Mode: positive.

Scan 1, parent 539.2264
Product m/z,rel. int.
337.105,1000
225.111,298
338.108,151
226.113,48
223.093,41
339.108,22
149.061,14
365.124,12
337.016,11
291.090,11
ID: Ion formula probably C28H36NaO9+. Confidence 0.78. Eluted at 1.5 min.

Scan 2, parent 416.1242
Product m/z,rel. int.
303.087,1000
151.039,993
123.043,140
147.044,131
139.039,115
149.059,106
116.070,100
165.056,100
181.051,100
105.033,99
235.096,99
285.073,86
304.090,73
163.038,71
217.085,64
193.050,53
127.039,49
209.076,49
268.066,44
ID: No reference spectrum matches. Candidate ion formulas, none certain: C21H19N3NaO5+, score 0.17; C17H22NO11+, score 0.10. By mass alone: 116.070 C5H10NO2+. Eluted at 2.4 min.

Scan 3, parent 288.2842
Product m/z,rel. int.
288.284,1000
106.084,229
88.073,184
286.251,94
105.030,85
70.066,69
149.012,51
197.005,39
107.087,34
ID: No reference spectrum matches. Formula: undetermined. By mass alone: 106.084 C4H12NO2+, 70.066 C4H8N+. Commonly read as 70.066 (proline immonium), though other structures fit. Eluted at 5.6 min.

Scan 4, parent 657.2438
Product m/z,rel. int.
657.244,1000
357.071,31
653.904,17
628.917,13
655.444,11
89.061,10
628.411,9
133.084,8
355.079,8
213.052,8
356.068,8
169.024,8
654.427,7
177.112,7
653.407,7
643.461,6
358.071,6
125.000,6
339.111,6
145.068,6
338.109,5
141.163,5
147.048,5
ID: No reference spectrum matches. Formula: undetermined. By mass alone: 141.163 C10H21+, 89.061 C4H9O2+. Commonly read as 89.061 (polyethylene glycol unit), though other structures fit. Eluted at 8.4 min.

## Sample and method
Organism or sample type: Homo sapiens
MS platform: maXis
Preparation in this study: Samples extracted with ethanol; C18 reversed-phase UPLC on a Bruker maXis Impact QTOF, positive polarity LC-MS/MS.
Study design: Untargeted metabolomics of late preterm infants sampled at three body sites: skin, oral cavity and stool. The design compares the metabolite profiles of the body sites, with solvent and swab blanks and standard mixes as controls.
Method: C18 RP-UPLC maXis Impact positive mode
Material: feces
Clinical group: healthy late preterm infant
MassIVE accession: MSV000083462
